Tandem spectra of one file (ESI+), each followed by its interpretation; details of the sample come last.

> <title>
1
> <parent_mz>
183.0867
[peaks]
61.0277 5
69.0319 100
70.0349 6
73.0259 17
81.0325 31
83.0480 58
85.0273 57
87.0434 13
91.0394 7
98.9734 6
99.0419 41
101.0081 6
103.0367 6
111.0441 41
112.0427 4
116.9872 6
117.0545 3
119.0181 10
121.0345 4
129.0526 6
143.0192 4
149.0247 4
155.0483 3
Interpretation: Ion formula C6H15O6+; adduct and structure open. This scan alone may not settle the call. RT = 0.3 min

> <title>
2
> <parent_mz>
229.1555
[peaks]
70.0635 15
96.0795 5
98.9725 6
105.0192 2
111.0206 2
114.0247 2
114.0544 9 <C5H8NO2+>
114.0900 3
116.0715 5
120.0261 2
124.0771 3
125.0185 2
126.0874 2
128.9993 2
129.0322 4
131.0182 3
136.0210 3
138.0372 3
142.0859 100 <C7H12NO2+>
143.0917 5
149.0107 3
149.0657 4
164.0153 4
167.0215 3
167.0715 5
182.0265 13
183.0330 3
229.1547 78 <C11H21N2O3+ (precursor)>
Interpretation: Tentatively Tmap, CC(C(=O)N1CCCC1C(=O)[O-])[N+](C)(C)C (C11H21N2O3, [M]+). This scan alone may not settle the call. RT = 0.4 min.
Possible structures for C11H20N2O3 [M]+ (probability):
  Tmap, CC(C(=O)N1CCCC1C(=O)[O-])[N+](C)(C)C: 0.63
  other: 0.37

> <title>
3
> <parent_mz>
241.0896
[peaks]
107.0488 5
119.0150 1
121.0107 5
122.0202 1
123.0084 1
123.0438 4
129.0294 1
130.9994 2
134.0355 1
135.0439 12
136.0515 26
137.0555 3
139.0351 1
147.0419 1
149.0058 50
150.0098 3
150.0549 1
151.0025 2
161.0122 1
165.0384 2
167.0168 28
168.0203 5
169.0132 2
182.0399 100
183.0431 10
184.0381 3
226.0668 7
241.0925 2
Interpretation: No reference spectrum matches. Tentative formulas, best first: C12H17O3S+ (45% of fragment height). RT = 0.5 min

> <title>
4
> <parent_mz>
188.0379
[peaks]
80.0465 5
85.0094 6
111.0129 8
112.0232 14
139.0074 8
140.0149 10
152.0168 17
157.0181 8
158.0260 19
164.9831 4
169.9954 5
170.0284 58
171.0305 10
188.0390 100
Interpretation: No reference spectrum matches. No confident formula. Losses from the precursor: CH2O to 158.0260, 2 H2O to 152.0168. RT = 0.6 min

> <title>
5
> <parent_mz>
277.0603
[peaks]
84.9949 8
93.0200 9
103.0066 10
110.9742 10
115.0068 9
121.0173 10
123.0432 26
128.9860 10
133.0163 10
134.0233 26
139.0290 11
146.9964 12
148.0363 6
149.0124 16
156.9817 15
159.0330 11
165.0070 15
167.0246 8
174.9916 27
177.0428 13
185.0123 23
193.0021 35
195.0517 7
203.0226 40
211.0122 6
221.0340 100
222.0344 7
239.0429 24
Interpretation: Likely metal adduct ion. RT = 1.5 min

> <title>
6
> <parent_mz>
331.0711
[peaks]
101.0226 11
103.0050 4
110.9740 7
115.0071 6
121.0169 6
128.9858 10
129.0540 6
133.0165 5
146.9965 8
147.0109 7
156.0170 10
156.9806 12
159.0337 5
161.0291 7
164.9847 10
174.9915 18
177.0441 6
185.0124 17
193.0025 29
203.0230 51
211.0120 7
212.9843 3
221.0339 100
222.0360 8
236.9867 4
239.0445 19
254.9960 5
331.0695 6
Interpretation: Likely metal adduct ion. RT = 1.5 min

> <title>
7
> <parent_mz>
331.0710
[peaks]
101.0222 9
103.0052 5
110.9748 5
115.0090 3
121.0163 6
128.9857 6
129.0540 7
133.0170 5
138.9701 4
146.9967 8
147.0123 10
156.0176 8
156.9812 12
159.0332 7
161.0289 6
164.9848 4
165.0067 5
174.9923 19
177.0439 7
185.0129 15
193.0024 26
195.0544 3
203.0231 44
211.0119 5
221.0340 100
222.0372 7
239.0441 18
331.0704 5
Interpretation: Likely metal adduct ion. RT = 1.6 min

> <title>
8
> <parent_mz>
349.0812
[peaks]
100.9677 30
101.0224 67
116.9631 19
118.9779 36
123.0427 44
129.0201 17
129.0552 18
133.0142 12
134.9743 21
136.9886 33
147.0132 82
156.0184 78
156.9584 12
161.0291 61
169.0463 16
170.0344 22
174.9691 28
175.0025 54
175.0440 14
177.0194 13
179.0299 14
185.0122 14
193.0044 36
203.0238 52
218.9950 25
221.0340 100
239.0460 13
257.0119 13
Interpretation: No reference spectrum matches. Tentative formulas, best first: C11H17N4O7S+ (92% of fragment height). Low-mass fragments fit 129.0552 C6H9O3+, 101.0224 C4H5O3+. RT = 1.6 min

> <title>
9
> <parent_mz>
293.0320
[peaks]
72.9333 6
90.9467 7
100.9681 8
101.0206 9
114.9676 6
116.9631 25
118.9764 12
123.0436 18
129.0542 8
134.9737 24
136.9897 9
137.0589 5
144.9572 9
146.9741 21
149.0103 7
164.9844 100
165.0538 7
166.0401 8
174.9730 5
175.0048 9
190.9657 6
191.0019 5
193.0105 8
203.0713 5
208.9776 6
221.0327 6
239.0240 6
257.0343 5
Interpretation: Likely iron adduct ion: FeC9H17O7+. RT = 1.7 min

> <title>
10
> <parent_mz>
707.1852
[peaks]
203.0328 7 <C11H7O4+>
251.0702 4 <C16H11O3+>
269.0824 9
295.0611 100 <C17H11O5+>
296.0637 16
297.0708 2
313.0690 17 <C17H13O6+>
314.0715 4
323.0573 11
644.0139 2
Interpretation: Tentatively O=C(OC1CC(O)(C(=O)O)CC(O)C1O)C1=Cc2cc(O)c(O)cc2C(c2ccc(O)c(O)c2)C1C(=O)OC1CC(O)(C(=O)O)CC(O)C1O (C32H34O18, [M+H]+). Likely class: Aryltetralin lignans. RT = 2.0 min.
Possible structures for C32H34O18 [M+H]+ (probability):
  O=C(OC1CC(O)(C(=O)O)CC(O)C1O)C1=Cc2cc(O)c(O)cc2C(c2ccc(O)c(O)c2)C1C(=O)OC1CC(O)(C(=O)O)CC(O)C1O: 0.51
  O=C(C=Cc1cc(O)c2c(c1)C(c1ccc(O)c(O)c1)C(C(=O)OC1CC(O)(C(=O)O)CC(O)C1O)O2)OC1CC(O)(C(=O)O)CC(O)C1O: 0.04
  O=C(C=Cc1ccc(O)c2c1C(C(=O)OC1CC(O)(C(=O)O)CC(O)C1O)C(c1ccc(O)c(O)c1)O2)OC1CC(O)(C(=O)O)CC(O)C1O: 0.04
  O=C(C=Cc1cc(O)c2c(c1)C(C(=O)OC1CC(O)(C(=O)O)CC(O)C1O)C(c1ccc(O)c(O)c1)O2)OC1CC(O)(C(=O)O)CC(O)C1O: 0.03
  other: 0.38

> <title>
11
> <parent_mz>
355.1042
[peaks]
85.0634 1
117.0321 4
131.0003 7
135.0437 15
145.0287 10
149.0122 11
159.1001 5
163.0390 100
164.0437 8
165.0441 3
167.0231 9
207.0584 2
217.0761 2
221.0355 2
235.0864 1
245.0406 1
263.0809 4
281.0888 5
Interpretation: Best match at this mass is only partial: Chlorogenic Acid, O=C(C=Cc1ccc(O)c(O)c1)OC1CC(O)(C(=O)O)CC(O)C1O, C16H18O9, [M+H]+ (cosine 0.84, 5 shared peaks). No confident formula. RT = 2.1 min

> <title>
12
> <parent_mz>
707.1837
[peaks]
111.0428 1
139.0388 3
160.0554 1
163.0333 1
203.0351 7
251.0722 4
269.0820 7
270.0873 1
295.0610 100 <C17H11O5+>
296.0643 18
297.0699 4
313.0726 16
314.0760 2
323.0559 9 <C18H11O6+>
324.0616 1
341.0690 2
377.0826 1
Interpretation: Ion formula C32H35O18+; adduct and structure open. This scan alone may not settle the call. RT = 2.2 min

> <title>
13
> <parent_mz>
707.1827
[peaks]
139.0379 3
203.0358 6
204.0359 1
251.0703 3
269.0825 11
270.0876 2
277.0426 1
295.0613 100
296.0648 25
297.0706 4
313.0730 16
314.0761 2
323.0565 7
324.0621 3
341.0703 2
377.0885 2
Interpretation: Ion formula C32H35O18+; adduct and structure open. This scan alone may not settle the call. RT = 2.2 min

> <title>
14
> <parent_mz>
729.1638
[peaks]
163.0400 5
217.0831 5 <C11H14NaO3+>
269.0788 5 <C14H14NaO4+>
295.0614 16
296.0650 10 <C15H13NaO5+•>
297.0739 7
323.0538 4
377.0827 8 <C16H18NaO9+>
382.0846 5
391.0858 4
515.1132 4 <C23H24NaO12+>
537.1001 7
555.1123 10
571.0861 5 <C30H19O12+>
622.0233 9
630.1240 4
665.1538 4
683.1582 9 <C31H32NaO16+>
684.1530 4
711.1570 22
712.1593 8
713.1721 5
729.1639 100 <C32H34NaO18+ (precursor)>
Interpretation: Ion C32H34NaO18+, likely [M+Na]+ of C32H34O18; structure open. RT = 2.2 min.
Possible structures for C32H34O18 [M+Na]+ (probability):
  O=C(OC1CC(O)(C(=O)O)CC(O)C1O)C1=Cc2cc(O)c(O)cc2C(c2ccc(O)c(O)c2)C1C(=O)OC1CC(O)(C(=O)O)CC(O)C1O: 0.11
  O=C(C=Cc1cc(O)c2c(c1)C(c1ccc(O)c(O)c1)C(C(=O)OC1CC(O)(C(=O)O)CC(O)C1O)O2)OC1CC(O)(C(=O)O)CC(O)C1O: 0.06
  O=C(C=Cc1ccc(O)c2c1C(C(=O)OC1CC(O)(C(=O)O)CC(O)C1O)C(c1ccc(O)c(O)c1)O2)OC1CC(O)(C(=O)O)CC(O)C1O: 0.06
  O=C(C=Cc1ccc(O)c(O)c1-c1c(C=CC(=O)OC2CC(O)(C(=O)O)CC(O)C2O)ccc(O)c1O)OC1CC(O)(C(=O)O)CC(O)C1O: 0.05
  O=C(C=Cc1cc(O)c2c(c1)C(C(=O)OC1CC(O)(C(=O)O)CC(O)C1O)C(c1ccc(O)c(O)c1)O2)OC1CC(O)(C(=O)O)CC(O)C1O: 0.04
  other: 0.68

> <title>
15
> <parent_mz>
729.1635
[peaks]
111.0433 4 <C6H7O2+>
163.0390 19 <C9H7O3+>
269.0796 4 <C16H13O4+>
295.0602 17 <C17H11O5+>
296.0616 11
297.0674 6
377.0856 8
537.0988 6 <C25H22NaO12+>
555.1078 9 <C25H24NaO13+>
556.1130 5
571.0752 3
589.0846 6 <C26H21O16+>
622.0316 8
665.1459 6 <C31H30NaO15+>
683.1653 10
693.1473 4
711.1537 17 <C32H32NaO17+>
729.1639 100 <C32H34NaO18+ (precursor)>
Interpretation: Ion formula probably C32H34NaO18+. This scan alone may not settle the call. RT = 2.2 min.
Possible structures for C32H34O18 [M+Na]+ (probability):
  O=C(OC1CC(O)(C(=O)O)CC(O)C1O)C1=Cc2cc(O)c(O)cc2C(c2ccc(O)c(O)c2)C1C(=O)OC1CC(O)(C(=O)O)CC(O)C1O: 0.07
  O=C(C=Cc1cc(O)c2c(c1)C(c1ccc(O)c(O)c1)C(C(=O)OC1CC(O)(C(=O)O)CC(O)C1O)O2)OC1CC(O)(C(=O)O)CC(O)C1O: 0.04
  O=C(C=Cc1ccc(O)c2c1C(C(=O)OC1CC(O)(C(=O)O)CC(O)C1O)C(c1ccc(O)c(O)c1)O2)OC1CC(O)(C(=O)O)CC(O)C1O: 0.04
  O=C(C=Cc1ccc(O)c(O)c1-c1c(C=CC(=O)OC2CC(O)(C(=O)O)CC(O)C2O)ccc(O)c1O)OC1CC(O)(C(=O)O)CC(O)C1O: 0.03
  O=C(C=Cc1cc(O)c2c(c1)C(C(=O)OC1CC(O)(C(=O)O)CC(O)C1O)C(c1ccc(O)c(O)c1)O2)OC1CC(O)(C(=O)O)CC(O)C1O: 0.03
  other: 0.79

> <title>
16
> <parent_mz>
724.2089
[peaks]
269.0832 8
295.0609 100 <C17H11O5+>
296.0650 22
297.0669 5
313.0718 24 <C17H13O6+>
314.0747 5
323.0602 4 <C11H15O11+>
339.0486 3
341.0615 3
469.1103 2
487.1228 4
509.1035 3
515.1144 3
555.1078 3
571.0699 3
683.1570 4
711.1503 7
Interpretation: Ion formula probably C32H38NO18+. This ion alone may not settle the call. RT = 2.3 min

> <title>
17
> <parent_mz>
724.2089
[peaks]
221.0452 3
269.0808 7 <C16H13O4+>
295.0609 100 <C17H11O5+>
296.0645 23
297.0715 3
311.0628 3
313.0720 18 <C20H11NO3+•>
314.0770 5
323.0557 6 <C18H11O6+>
339.0559 3
341.0634 9 <C18H13O7+>
381.0674 2
382.0797 3
395.1280 7 <C26H19O4+>
396.1329 3
411.0891 4
469.1136 4 <C24H21O10+>
487.1263 5 <C17H27O16+>
515.1174 3
555.1109 3
711.1473 3
Interpretation: Ion formula probably C32H38NO18+. This ion alone may not settle the call. RT = 2.4 min

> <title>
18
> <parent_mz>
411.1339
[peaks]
105.0563 26 <C7H7N+•>
106.0634 25
108.0413 6
118.0642 10 <C8H8N+>
122.0600 16 <C7H8NO+>
124.0864 47 <C6H10N3+>
137.0468 6
150.0550 7 <C8H8NO2+>
175.0388 16 <C10H7O3+>
186.0337 11
193.0492 25 <C10H9O4+>
196.0963 24 <C10H14NO3+>
204.0441 85
205.0472 8
206.0836 16 <C8H16NO3S+>
208.0969 19 <C11H14NO3+>
222.0759 100 <C11H12NO4+>
223.0796 13
224.0927 66
225.0969 9
226.1056 11 <C9H14N4O3+•>
228.0349 6
240.0864 32 <C11H14NO5+>
270.0450 7
288.0544 18 <C11H14NO6S+>
351.1108 15 <C15H19N4O4S+>
352.1144 6
411.1348 59 <C17H23N4O6S+ (precursor)>
Interpretation: Ion C17H23N4O6S+, likely [M+H]+ of C17H22N4O6S; structure open. RT = 2.5 min.
Possible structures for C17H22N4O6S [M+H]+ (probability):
  Cc1cc(C)nc(NS(=O)(=O)c2ccc(NCC(=O)C(O)C(O)CO)cc2)n1 (in silico): 0.11
  other: 0.89

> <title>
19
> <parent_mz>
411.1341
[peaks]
105.0575 20 <C7H7N+•>
106.0637 20
118.0652 7 <C8H8N+>
122.0608 15 <C7H8NO+>
124.0863 46 <C6H10N3+>
137.0475 8
150.0549 6 <C8H8NO2+>
175.0401 10
186.0332 18
193.0520 10 <C7H13O4S+>
196.0966 27 <C10H14NO3+>
204.0441 60
205.0468 6
206.0374 5 <C9H8N3OS+>
206.0818 15 <C11H12NO3+>
208.0993 20 <C8H18NO3S+>
222.0768 100 <C11H12NO4+>
223.0777 10
224.0922 48 <C11H14NO4+>
225.0967 10
226.1041 8 <C6H16N3O6+>
240.0872 19 <C11H14NO5+>
241.0887 5
256.0804 5 <C11H14NO6+>
270.0442 6
288.0562 21 <C14H12N2O3S+•>
351.1133 12
411.1350 51 <C17H23N4O6S+ (precursor)>
Interpretation: Ion C17H23N4O6S+, likely [M+H]+ of C17H22N4O6S; structure open. RT = 2.5 min.
Possible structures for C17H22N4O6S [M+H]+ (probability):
  Cc1cc(C)nc(NS(=O)(=O)c2ccc(NCC(=O)C(O)C(O)CO)cc2)n1 (in silico): 0.11
  other: 0.89

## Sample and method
Species: Malus domestica
Acquired on: maXis
Material: apple cider
Strain: Fuji
